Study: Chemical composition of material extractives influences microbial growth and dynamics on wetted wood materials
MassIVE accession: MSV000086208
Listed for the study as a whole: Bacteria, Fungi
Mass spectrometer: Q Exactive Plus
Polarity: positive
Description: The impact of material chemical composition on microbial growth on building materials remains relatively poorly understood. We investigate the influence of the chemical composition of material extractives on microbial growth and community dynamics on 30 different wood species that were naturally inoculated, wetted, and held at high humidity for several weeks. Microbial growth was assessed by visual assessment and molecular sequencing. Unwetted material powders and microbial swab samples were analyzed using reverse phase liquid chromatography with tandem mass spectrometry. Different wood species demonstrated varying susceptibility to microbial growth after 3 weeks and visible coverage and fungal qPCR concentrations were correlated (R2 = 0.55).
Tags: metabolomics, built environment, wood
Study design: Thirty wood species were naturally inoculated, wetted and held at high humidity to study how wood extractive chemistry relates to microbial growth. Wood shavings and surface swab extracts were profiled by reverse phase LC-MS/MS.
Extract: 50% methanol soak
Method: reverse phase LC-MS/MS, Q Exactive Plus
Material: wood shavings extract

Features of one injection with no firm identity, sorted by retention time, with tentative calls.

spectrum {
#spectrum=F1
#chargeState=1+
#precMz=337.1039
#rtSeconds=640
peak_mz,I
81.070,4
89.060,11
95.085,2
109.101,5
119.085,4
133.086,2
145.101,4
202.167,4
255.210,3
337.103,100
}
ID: Best ion formula, uncertain: C18H18NaO5+. Another ion of the same compound would help confirm this. Confidence 0.52.
Annotated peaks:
337.103 C18H18NaO5+ precursor
145.101 C11H13+
119.085 C9H11+
109.101 C8H13+
95.085 C7H11+
81.070 C6H9+

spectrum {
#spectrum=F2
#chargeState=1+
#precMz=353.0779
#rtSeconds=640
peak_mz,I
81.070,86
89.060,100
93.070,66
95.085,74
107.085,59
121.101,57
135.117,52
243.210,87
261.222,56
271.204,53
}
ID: Small ions: 135.117 C10H15+, 107.085 C8H11+, 89.060 C4H9O2+. Commonly read as 89.060 (polyethylene glycol unit), though other structures fit.

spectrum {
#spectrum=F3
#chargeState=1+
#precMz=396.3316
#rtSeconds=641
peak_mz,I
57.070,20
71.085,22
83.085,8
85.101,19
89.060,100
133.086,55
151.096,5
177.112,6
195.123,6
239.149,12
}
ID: Tentatively 2-[2-[2-[2-(2-decoxyethoxy)ethoxy]ethoxy]ethoxy]ethanol, CCCCCCCCCCOCCOCCOCCOCCOCCO or a related isomer (C20H42O6, [M+NH4]+). Class: Organooxygen compounds. Confidence 0.51.
Candidates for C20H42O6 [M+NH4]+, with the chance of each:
2-[2-[2-[2-(2-decoxyethoxy)ethoxy]ethoxy]ethoxy]ethanol, CCCCCCCCCCOCCOCCOCCOCCOCCO: 51%
CCCCC(C)CCCCOCCOCCOCCOCCOCCO: 6%
CCCCCCC(C)CCOCCOCCOCCOCCOCCO: 5%
CC(C)CCCCCCCOCCOCCOCCOCCOCCO: 4%
CCCCCC(C)CCCOCCOCCOCCOCCOCCO: 4%
something else: 30%
Annotated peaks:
239.149 C10H23O6+
195.123 C8H19O5+
177.112 C8H17O4+
151.096 C6H15O4+
133.086 C6H13O3+
89.060 C4H9O2+
85.101 C6H13+
83.085 C6H11+
71.085 C5H11+
57.070 C4H9+

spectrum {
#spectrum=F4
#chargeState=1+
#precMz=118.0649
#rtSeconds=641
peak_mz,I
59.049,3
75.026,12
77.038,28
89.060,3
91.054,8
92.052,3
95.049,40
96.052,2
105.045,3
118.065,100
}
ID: Composition C8H8N+; not identified further.

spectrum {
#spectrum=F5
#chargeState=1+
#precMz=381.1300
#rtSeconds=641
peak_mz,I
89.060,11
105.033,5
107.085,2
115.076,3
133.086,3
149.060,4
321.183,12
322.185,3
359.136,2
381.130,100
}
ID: Best ion formula, uncertain: C20H22NaO6+. Confidence 0.56.
Annotated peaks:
381.130 C20H22NaO6+ precursor
149.060 C9H9O2+
133.086 C6H13O3+
115.076 C6H11O2+
105.033 C7H5O+
89.060 C4H9O2+

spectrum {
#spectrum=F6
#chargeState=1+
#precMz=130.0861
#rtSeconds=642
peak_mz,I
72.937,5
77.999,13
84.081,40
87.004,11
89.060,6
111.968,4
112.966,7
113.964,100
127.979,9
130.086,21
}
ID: C6H12NO2+; most likely C6H11NO2 as [M+H]+. No structure assigned. Much of the strong signal is not assigned to this ion.

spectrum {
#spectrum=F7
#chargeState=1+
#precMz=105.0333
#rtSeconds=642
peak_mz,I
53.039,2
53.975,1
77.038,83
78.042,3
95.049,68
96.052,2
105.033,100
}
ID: Best ion formula, uncertain: C7H5O+. May be an in-source fragment. Confidence 0.60.
Annotated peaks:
105.033 C7H5O+ precursor
77.038 C6H5+ (CO lost)

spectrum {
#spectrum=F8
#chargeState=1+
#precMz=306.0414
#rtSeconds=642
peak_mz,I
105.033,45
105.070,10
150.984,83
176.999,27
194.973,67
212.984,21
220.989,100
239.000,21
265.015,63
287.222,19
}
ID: Reads as iron adduct ion (FeC13H16NO4+). Confidence 0.60.

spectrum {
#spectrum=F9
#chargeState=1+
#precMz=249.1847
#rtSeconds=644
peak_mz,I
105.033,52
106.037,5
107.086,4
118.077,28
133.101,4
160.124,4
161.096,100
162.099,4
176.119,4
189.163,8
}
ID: C16H25O2+; most likely C16H24O2 as [M+H]+. No structure assigned. Confidence 0.72.
Annotated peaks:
189.163 C14H21+ (C2H4O2 lost)
161.096 C11H13O+ (C5H12O lost)
133.101 C10H13+
105.033 C7H5O+

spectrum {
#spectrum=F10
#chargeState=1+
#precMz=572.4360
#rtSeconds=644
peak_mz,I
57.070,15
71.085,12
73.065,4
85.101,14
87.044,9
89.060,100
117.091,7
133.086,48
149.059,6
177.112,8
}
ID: Tentatively CCCCCCCCCCOCCOCCOCCOCCOCCOCCOCCOCCOCCO or a related isomer (C28H58O10, [M+NH4]+). Class: Organooxygen compounds. Confidence 0.53.
Candidates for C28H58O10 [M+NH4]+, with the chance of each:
CCCCCCCCCCOCCOCCOCCOCCOCCOCCOCCOCCOCCO: 53%
CC(C)CCCCCCCOCCOCCOCCOCCOCCOCCOCCOCCOCCO: 4%
something else: 43%
Annotated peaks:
177.112 C8H17O4+
149.059 C9H9O2+
133.086 C6H13O3+
117.091 C6H13O2+
89.060 C4H9O2+
87.044 C4H7O2+
85.101 C6H13+
73.065 C4H9O+
71.085 C5H11+
57.070 C4H9+

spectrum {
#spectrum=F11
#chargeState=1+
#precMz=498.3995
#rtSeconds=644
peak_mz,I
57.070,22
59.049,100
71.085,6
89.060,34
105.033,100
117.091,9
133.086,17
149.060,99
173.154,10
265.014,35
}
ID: Small ions: 89.060 C4H9O2+, 71.085 C5H11+, 59.049 C3H7O+, 57.070 C4H9+. Commonly read as 89.060 (polyethylene glycol unit), though other structures fit.

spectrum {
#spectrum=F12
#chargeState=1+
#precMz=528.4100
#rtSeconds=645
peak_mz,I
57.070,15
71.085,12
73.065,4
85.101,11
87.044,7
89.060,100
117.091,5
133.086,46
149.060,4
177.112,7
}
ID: [M+NH4]+ of C26H54O9; probably CCCCCCCCCCOCCOCCOCCOCCOCCOCCOCCOCCO or a near isomer. Class: Organooxygen compounds. Confidence 0.71.
Candidates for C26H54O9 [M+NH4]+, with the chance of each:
CCCCCCCCCCOCCOCCOCCOCCOCCOCCOCCOCCO: 71%
something else: 29%
Annotated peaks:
177.112 C8H17O4+
133.086 C6H13O3+
117.091 C6H13O2+
89.060 C4H9O2+
87.044 C4H7O2+
85.101 C6H13+
71.085 C5H11+
57.070 C4H9+

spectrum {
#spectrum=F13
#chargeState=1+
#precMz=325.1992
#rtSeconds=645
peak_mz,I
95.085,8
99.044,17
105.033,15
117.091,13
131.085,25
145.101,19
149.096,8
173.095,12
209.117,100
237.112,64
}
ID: Best ion formula, uncertain: C18H29O5+. A better scan would help confirm this. Confidence 0.70.
Annotated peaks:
237.112 C13H17O4+ (C5H12O lost)
209.117 C12H17O3+
173.095 C12H13O+
149.096 C10H13O+
145.101 C11H13+
131.085 C10H11+
117.091 C6H13O2+
105.033 C7H5O+
99.044 C5H7O2+
95.085 C7H11+

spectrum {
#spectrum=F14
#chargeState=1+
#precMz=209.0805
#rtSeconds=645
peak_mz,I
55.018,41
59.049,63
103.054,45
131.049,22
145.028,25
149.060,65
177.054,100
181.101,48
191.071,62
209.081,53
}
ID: Composition C11H13O4+; not identified further. Class: Phenols. A better scan would help confirm this. Confidence 0.92.
Annotated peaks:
209.081 C11H13O4+ precursor
191.071 C11H11O3+ (H2O lost)
177.054 C10H9O3+ (CH4O lost)
149.060 C9H9O2+ (C2H4O2 lost)
145.028 C9H5O2+ (C2H8O2 lost)
131.049 C9H7O+ (C2H6O3 lost)
103.054 C8H7+
59.049 C3H7O+
55.018 C3H3O+

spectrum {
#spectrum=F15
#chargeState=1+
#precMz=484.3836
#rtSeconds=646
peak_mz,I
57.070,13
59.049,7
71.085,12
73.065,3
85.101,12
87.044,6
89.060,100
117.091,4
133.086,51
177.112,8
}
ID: Tentatively CCCCCCCCCCOCCOCCOCCOCCOCCOCCOCCO or a related isomer (C24H50O8, [M+NH4]+). Class: Organooxygen compounds. Confidence 0.66.
Candidates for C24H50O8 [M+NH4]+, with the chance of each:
CCCCCCCCCCOCCOCCOCCOCCOCCOCCOCCO: 66%
something else: 34%
Annotated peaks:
177.112 C8H17O4+
133.086 C6H13O3+
117.091 C6H13O2+
89.060 C4H9O2+
87.044 C4H7O2+
85.101 C6H13+
71.085 C5H11+
59.049 C3H7O+
57.070 C4H9+

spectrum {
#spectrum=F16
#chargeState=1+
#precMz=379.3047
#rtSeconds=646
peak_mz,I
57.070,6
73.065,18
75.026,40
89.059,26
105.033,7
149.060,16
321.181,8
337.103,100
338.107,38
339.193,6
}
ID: Best ion formula, uncertain: C20H43O6+. Another ion of the same compound would help confirm this. Much of the strong signal is not assigned to this ion.

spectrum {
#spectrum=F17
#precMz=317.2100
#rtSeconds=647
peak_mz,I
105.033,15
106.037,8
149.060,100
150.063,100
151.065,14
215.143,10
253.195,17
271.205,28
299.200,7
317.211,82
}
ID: C20H29O3+; most likely C20H28O3 as [M+H]+. No structure assigned. Confidence 0.72.
Annotated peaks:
317.211 C20H29O3+ precursor
299.200 C20H27O2+ (H2O lost)
271.205 C19H27O+ (CH2O2 lost)
253.195 C19H25+ (CH2O2 + H2O lost)
215.143 C15H19O+
149.060 C9H9O2+
105.033 C7H5O+

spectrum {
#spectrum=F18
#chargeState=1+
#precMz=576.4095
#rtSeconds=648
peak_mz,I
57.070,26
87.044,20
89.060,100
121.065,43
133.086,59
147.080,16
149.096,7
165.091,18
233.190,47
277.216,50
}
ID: [M+NH4]+ of C30H54O9; best candidate, uncertain: Anapoe-X-114, CC(C)(C)CC(C)(C)c1ccc(OCCOCCOCCOCCOCCOCCOCCOCCO)cc1. Confidence 0.52.
Candidates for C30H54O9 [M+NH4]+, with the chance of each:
Anapoe-X-114, CC(C)(C)CC(C)(C)c1ccc(OCCOCCOCCOCCOCCOCCOCCOCCO)cc1: 52%
CCCCCCCCc1ccc(OCCOCCOCCOCCOCCOCCOCCOCCO)cc1: 11%
something else: 37%
Annotated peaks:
277.216 C18H29O2+
233.190 C16H25O+
165.091 C10H13O2+
149.096 C10H13O+
147.080 C10H11O+
133.086 C6H13O3+
121.065 C8H9O+
89.060 C4H9O2+
87.044 C4H7O2+
57.070 C4H9+

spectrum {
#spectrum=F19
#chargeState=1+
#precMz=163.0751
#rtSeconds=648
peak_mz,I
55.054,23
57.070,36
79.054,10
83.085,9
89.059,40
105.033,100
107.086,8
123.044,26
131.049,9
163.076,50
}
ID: Composition C10H11O2+; not identified further. A better scan would help confirm this. Confidence 0.91.
Candidates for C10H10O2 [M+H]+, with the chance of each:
Benzoylacetone, CC(=O)CC(=O)c1ccccc1: 29%
something else: 71%
Annotated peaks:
163.076 C10H11O2+ precursor
131.049 C9H7O+ (CH4O lost)
123.044 C7H7O2+ (C3H4 lost)
107.086 C8H11+ (C2O2 lost)
105.033 C7H5O+ (C3H6O lost)
79.054 C6H7+ (C4H4O2 lost)
55.054 C4H7+

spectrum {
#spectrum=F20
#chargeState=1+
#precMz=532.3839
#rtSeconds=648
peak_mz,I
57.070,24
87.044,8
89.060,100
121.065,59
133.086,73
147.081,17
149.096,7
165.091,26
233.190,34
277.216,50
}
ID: Likely CC(C)(C)CC(C)(C)c1ccc(OCCOCCOCCOCCOCCOCCOCCO)cc1 (C28H50O8, [M+NH4]+). Class: Benzene and substituted derivatives. Confidence 0.78.
Candidates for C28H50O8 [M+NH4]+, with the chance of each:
CC(C)(C)CC(C)(C)c1ccc(OCCOCCOCCOCCOCCOCCOCCO)cc1: 78%
something else: 22%
Annotated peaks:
277.216 C18H29O2+ (piece *CCOCCOc1ccc(C(C)(C)CC(C)(C)C)cc1)
233.190 C16H25O+ (piece *CCOc1ccc(C(C)(C)CC(C)(C)C)cc1)
165.091 C10H13O2+
149.096 C10H13O+
147.081 C10H11O+
121.065 C8H9O+
87.044 C4H7O2+
57.070 C4H9+ (piece *C(C)(C)C)

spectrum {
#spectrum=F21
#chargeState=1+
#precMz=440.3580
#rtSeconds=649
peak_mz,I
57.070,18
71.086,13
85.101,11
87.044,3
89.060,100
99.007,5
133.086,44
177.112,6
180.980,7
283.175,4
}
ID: Tentatively CCCCCCCCCCOCCOCCOCCOCCOCCOCCO or a related isomer (C22H46O7, [M+NH4]+). Class: Organooxygen compounds. Confidence 0.63.
Candidates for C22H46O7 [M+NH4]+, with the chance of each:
CCCCCCCCCCOCCOCCOCCOCCOCCOCCO: 63%
CC(C)CCCCCCCOCCOCCOCCOCCOCCOCCO: 6%
something else: 31%
Annotated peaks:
177.112 C8H17O4+
133.086 C6H13O3+
99.007 C4H3O3+
89.060 C4H9O2+
85.101 C6H13+
71.086 C5H11+
57.070 C4H9+

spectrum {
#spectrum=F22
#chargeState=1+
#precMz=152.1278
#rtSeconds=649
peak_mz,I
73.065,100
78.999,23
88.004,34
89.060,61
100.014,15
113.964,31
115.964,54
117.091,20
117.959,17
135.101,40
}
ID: [M+NH4]+ of C6H14O3; best candidate, uncertain: 2-(2-Ethoxyethoxy)ethanol, CCOCCOCCO. Much of the strong signal is not assigned to this ion.

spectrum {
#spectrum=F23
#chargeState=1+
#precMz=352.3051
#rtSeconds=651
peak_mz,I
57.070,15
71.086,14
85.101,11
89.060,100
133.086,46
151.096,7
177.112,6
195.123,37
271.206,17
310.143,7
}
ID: Tentatively 2-[2-[2-(2-decoxyethoxy)ethoxy]ethoxy]ethanol, CCCCCCCCCCOCCOCCOCCOCCO or a related isomer (C18H38O5, [M+NH4]+). Class: Organooxygen compounds. A better scan would help confirm this. Confidence 0.51.
Candidates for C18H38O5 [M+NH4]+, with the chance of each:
2-[2-[2-(2-decoxyethoxy)ethoxy]ethoxy]ethanol, CCCCCCCCCCOCCOCCOCCOCCO: 51%
2-[2-[2-[2-(8-methylnonoxy)ethoxy]ethoxy]ethoxy]ethanol, CC(C)CCCCCCCOCCOCCOCCOCCO: 8%
something else: 41%
Annotated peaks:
195.123 C8H19O5+
151.096 C6H15O4+
85.101 C6H13+
71.086 C5H11+
57.070 C4H9+

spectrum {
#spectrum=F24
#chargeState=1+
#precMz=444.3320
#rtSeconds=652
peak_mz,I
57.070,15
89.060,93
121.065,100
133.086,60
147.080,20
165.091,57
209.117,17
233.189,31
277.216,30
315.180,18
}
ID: Likely CC(C)(C)CC(C)(C)c1ccc(OCCOCCOCCOCCOCCO)cc1 (C24H42O6, [M+NH4]+). Class: Benzene and substituted derivatives. Confidence 0.75.
Candidates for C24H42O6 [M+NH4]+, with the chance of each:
CC(C)(C)CC(C)(C)c1ccc(OCCOCCOCCOCCOCCO)cc1: 75%
something else: 25%
Annotated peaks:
315.180 C16H27O6+ (piece *c1ccc(OCCOCCOCCOCCOCCO)cc1)
233.189 C16H25O+ (piece *CCOc1ccc(C(C)(C)CC(C)(C)C)cc1)
209.117 C12H17O3+
165.091 C10H13O2+
147.080 C10H11O+
121.065 C8H9O+
57.070 C4H9+ (piece *C(C)(C)C)

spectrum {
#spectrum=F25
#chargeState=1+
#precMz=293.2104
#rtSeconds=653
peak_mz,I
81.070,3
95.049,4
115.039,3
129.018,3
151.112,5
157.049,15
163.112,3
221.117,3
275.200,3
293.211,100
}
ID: Best ion formula, uncertain: C18H29O3+. A better scan would help confirm this. Confidence 0.75.
Annotated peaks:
293.211 C18H29O3+ precursor
275.200 C18H27O2+ (H2O lost)
221.117 C13H17O3+ (C5H12 lost)
163.112 C11H15O+
151.112 C10H15O+
115.039 C5H7O3+
95.049 C6H7O+
81.070 C6H9+

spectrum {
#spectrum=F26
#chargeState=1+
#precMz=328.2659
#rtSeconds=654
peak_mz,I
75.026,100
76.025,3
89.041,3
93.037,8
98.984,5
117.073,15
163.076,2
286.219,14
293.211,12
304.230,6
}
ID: Precursor loses C3H6 to 286.219. Ranked ion formulas (unconfirmed): C19H38NOS+ (score 0.17, explains 64%).

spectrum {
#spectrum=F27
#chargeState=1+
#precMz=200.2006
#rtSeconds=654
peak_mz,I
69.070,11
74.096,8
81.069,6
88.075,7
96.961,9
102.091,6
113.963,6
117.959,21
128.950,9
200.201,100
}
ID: C12H26NO+; most likely C12H25NO as [M+H]+. No structure assigned.

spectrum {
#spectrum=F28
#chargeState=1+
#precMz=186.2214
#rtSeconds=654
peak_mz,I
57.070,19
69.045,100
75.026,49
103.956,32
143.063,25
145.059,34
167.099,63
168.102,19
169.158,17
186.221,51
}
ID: Best ion formula, uncertain: C12H28N+. A better scan would help confirm this. Much of the strong signal is not assigned to this ion.

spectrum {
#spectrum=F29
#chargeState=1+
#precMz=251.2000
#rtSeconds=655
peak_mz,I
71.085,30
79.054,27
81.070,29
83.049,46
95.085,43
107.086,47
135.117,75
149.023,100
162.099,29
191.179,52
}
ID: C16H27O2+; most likely C16H26O2 as [M+H]+. No structure assigned. Confidence 1.00.
Candidates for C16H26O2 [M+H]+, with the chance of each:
Sclareolide, CC1(C)CCCC2(C)C1CCC1(C)OC(=O)CC12: 16%
COC(=O)C1(C)CCCC2(C)C(C)=C(C)CCC12: 5%
something else: 79%
Annotated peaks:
191.179 C14H23+ (C2H4O2 lost)
135.117 C10H15+
107.086 C8H11+
95.085 C7H11+
83.049 C5H7O+
81.070 C6H9+
79.054 C6H7+
71.085 C5H11+

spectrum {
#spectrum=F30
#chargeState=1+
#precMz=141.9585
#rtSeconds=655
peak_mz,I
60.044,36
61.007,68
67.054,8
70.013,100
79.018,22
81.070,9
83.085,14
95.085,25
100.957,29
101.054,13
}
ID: Not annotated.

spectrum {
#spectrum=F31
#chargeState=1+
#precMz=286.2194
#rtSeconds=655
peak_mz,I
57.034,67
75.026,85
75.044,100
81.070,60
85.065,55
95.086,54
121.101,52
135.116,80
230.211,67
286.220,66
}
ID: Best ion formula, uncertain: C12H32NO6+. Another ion of the same compound would help confirm this. Confidence 0.51.
Annotated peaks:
286.220 C12H32NO6+ precursor
135.116 C10H15+
121.101 C9H13+
95.086 C7H11+
85.065 C5H9O+
81.070 C6H9+
75.044 C3H7O2+
57.034 C3H5O+

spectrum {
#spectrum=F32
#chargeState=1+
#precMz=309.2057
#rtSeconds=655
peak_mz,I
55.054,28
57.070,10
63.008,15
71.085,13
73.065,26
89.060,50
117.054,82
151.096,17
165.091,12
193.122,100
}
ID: C18H29O4+; most likely C18H28O4 as [M+H]+. No structure assigned. Confidence 0.81.
Annotated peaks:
193.122 C12H17O2+
165.091 C10H13O2+
151.096 C6H15O4+
117.054 C5H9O3+
73.065 C4H9O+
71.085 C5H11+
63.008 CH3O3+
57.070 C4H9+
55.054 C4H7+

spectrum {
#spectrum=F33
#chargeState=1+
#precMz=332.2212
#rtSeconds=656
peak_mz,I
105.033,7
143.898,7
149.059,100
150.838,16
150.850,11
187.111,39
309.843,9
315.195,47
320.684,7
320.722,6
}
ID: [M+NH4]+ of C20H26O3; best candidate, uncertain: CC(C)c1ccc2c(c1)C(=O)CC1C(C)(C(=O)O)CCCC21C. A better scan would help confirm this. Confidence 0.53.
Candidates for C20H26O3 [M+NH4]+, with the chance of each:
CC(C)c1ccc2c(c1)C(=O)CC1C(C)(C(=O)O)CCCC21C: 53%
CC(C)c1ccc2c(c1)C(=O)CC1C(C)(OC=O)CCCC21C: 6%
CC(C)c1cc2c(cc1O)C1(C)CCCC3(C)C(=O)OC(C2)C31: 4%
CC(C)c1ccc2c(c1)CC(=O)C1C(C)(C(=O)O)CCCC21C: 4%
CC(C)c1ccc2c(c1)C(=O)CC1(C)C(C(=O)O)CCCC21C: 4%
something else: 29%
Annotated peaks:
315.195 C20H27O3+ (NH3 lost)
187.111 C13H15O+
149.059 C9H9O2+
105.033 C7H5O+

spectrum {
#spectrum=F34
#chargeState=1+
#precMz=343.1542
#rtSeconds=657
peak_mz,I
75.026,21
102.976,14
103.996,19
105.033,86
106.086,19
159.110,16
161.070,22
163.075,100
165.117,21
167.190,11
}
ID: Tentatively Di(propylene glycol) dibenzoate, CC(COCC(C)OC(=O)c1ccccc1)OC(=O)c1ccccc1 or a related isomer (C20H22O5, [M+H]+). Confidence 0.60.
Candidates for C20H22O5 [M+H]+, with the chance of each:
Di(propylene glycol) dibenzoate, CC(COCC(C)OC(=O)c1ccccc1)OC(=O)c1ccccc1: 41%
2-(2-benzoyloxypropoxy)propyl benzoate, CC(COC(=O)c1ccccc1)OCC(C)OC(=O)c1ccccc1: 22%
3-(3-benzoyloxypropoxy)propyl benzoate, O=C(OCCCOCCCOC(=O)c1ccccc1)c1ccccc1: 12%
3-(2-benzoyloxypropoxy)propyl benzoate, CC(COCCCOC(=O)c1ccccc1)OC(=O)c1ccccc1: 4%
something else: 21%
Annotated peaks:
163.075 C10H11O2+
105.033 C7H5O+
